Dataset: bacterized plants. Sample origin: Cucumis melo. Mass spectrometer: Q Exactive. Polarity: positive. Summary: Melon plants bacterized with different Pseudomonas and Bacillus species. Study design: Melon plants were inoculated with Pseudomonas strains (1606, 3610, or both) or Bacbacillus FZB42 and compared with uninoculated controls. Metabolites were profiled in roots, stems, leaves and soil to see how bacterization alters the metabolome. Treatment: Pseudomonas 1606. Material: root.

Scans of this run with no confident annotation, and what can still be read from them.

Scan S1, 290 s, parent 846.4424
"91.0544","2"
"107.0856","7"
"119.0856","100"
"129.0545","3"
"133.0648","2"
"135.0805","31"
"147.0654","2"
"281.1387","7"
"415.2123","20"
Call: By mass alone: 135.0805 C9H11O+, 119.0856 C9H11+, 107.0856 C8H11+.

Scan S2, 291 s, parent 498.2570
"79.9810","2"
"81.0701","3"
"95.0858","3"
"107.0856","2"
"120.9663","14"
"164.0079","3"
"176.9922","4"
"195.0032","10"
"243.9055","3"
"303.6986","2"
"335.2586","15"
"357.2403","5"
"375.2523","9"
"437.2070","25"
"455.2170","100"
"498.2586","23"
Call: A weak lead: LPE 18:3, C23H42NO7P, [M+Na]+.

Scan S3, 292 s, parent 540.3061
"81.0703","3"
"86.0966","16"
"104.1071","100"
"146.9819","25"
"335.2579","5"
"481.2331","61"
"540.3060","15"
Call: Losses from the precursor: C3H9N to 481.2331. Assigned ions: 481.2331 C23H39NaO7P+, 146.9819 C2H5NaO4P+, 104.1071 C5H14NO+. Likely formula C26H48NO7P ([M+Na]+, ion C26H48NNaO7P+). Class: Glycerophospholipids.

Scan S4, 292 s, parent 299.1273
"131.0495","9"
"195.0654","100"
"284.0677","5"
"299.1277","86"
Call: Likely formula C18H18O4 ([M+H]+, ion C18H19O4+). A better scan would help confirm this.

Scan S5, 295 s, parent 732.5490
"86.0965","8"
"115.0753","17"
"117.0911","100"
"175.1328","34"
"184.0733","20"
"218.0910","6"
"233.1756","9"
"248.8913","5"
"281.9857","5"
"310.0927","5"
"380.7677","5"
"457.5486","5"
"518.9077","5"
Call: Peaks explained: 175.1328 C9H19O3+, 117.0911 C6H13O2+, 115.0753 C6H11O2+. [M+NH4]+ of C36H74O13, probably PPG (12), CC(O)COC(C)COC(C)COC(C)COC(C)COC(C)COC(C)COC(C)COC(C)COC(C)COC(C)COC(C)CO. Class: Organooxygen compounds.
Candidates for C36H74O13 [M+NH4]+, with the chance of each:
- PPG (12), CC(O)COC(C)COC(C)COC(C)COC(C)COC(C)COC(C)COC(C)COC(C)COC(C)COC(C)COC(C)CO 85%
- something else 15%

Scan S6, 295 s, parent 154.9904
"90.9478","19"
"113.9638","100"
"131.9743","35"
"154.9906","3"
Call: Reads as inorganic or metal-containing ion.

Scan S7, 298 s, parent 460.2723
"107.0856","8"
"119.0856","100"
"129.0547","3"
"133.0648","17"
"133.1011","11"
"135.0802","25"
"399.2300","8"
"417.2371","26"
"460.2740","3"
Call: Tentative composition C26H38NO6+. A better scan would help confirm this.

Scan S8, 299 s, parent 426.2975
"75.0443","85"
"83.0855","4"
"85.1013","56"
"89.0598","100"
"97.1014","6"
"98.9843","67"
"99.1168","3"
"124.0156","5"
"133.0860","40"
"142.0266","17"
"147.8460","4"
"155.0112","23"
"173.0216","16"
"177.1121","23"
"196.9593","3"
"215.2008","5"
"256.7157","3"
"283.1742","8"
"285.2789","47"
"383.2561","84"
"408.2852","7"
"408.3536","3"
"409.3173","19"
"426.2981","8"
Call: Losses from the precursor: C2H8NO4P to 285.2789. Fragments: 383.2561 C18H40O6P+, 285.2789 C18H37O2+, 98.9843 H4O4P+, 89.0598 C4H9O2+, 85.1013 C6H13+, 75.0443 C3H7O2+. Likely the lipid LPE O-15:0 (C20H44NO6P, [M+H]+).

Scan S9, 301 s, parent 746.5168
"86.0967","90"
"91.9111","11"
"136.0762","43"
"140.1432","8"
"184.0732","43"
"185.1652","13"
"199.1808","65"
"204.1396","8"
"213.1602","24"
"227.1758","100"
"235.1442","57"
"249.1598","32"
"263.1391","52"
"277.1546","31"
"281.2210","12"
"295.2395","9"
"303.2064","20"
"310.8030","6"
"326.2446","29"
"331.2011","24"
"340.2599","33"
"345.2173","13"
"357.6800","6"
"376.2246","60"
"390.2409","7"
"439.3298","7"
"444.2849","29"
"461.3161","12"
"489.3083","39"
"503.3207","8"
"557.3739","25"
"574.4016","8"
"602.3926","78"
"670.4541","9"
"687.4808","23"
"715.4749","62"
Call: Losses from the precursor: CH5N to 715.4749. By mass alone: 140.1432 C9H18N+, 136.0762 C8H10NO+, 86.0967 C5H12N+. Commonly read as 136.0762 (tyrosine immonium), though other structures fit.

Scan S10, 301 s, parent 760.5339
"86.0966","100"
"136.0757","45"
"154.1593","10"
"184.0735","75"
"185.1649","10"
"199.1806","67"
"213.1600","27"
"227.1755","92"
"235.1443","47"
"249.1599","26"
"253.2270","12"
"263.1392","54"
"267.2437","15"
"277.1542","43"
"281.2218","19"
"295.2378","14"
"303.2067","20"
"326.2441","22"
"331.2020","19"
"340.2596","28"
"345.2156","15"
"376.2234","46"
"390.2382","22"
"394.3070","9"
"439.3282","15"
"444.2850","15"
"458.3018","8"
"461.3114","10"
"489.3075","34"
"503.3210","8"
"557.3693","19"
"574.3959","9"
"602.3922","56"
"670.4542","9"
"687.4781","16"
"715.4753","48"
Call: Losses from the precursor: C2H7N to 715.4753. By mass alone: 154.1593 C10H20N+, 86.0966 C5H12N+.

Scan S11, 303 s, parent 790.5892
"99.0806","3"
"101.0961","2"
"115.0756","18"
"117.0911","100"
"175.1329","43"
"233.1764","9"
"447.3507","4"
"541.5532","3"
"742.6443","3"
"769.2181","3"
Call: Fragments: 175.1329 C9H19O3+, 117.0911 C6H13O2+, 115.0756 C6H11O2+. [M+NH4]+ of C39H80O14, probably CC(O)COC(C)COC(C)COC(C)COC(C)COC(C)COC(C)COC(C)COC(C)COC(C)COC(C)COC(C)COC(C)CO. Class: Organooxygen compounds.
Candidates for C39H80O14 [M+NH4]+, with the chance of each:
- CC(O)COC(C)COC(C)COC(C)COC(C)COC(C)COC(C)COC(C)COC(C)COC(C)COC(C)COC(C)COC(C)CO 76%
- something else 24%

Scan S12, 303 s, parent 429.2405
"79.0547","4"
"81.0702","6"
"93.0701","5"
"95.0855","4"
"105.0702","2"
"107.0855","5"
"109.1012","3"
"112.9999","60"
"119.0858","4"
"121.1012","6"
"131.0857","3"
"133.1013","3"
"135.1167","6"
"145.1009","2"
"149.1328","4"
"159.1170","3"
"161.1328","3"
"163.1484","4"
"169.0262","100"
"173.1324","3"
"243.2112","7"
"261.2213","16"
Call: Tentative composition C22H38O6P+. This ion alone may not settle the call.

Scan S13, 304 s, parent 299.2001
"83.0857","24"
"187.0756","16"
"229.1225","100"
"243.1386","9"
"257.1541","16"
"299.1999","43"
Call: Losses from the precursor: C3H6 to 257.1541. Main product ions: 229.1225 C15H17O2+, 187.0756 C12H11O2+, 83.0857 C6H11+. Likely formula C20H26O2 ([M+H]+, ion C20H27O2+).
Candidates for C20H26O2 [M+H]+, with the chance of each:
- CC(C)=CCCc1c(C)ccc2cc(C(C)C)c(O)c(O)c12 21%
- Cc1ccc2cc(C(C)C)c(O)c3c2c1CCCC(C)(C)O3 18%
- Cc1c2c(cc3cc(C(C)C)c(O)c(O)c13)C(C)(C)CCC2 7%
- CC(C)c1cc2c(c3c1OCO3)C1(C)CCCC(C)(C)C1=C2 5%
- CC(C)c1c(O)ccc2c1C(=O)C=C1C(C)(C)CCCC12C 4%
- something else 45%

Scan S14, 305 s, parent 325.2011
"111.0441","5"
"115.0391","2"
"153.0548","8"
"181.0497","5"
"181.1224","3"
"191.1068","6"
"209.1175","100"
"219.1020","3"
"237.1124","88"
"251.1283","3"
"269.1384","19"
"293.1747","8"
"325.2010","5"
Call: Losses from the precursor: C4H8 to 269.1384. Likely formula C18H28O5 ([M+H]+, ion C18H29O5+).

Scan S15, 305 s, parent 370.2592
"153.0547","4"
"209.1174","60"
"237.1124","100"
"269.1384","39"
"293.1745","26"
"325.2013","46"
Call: Losses from the precursor: C2H7N to 325.2013. Fragments: 325.2013 C18H29O5+, 293.1745 C17H25O4+, 269.1384 C14H21O5+, 209.1174 C12H17O3+. Tentative composition C20H36NO5+.

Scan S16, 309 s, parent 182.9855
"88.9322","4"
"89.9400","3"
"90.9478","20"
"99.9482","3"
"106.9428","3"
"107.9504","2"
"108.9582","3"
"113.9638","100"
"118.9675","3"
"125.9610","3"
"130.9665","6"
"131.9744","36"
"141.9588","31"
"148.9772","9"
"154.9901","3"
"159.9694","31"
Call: Reads as inorganic or metal-containing ion.
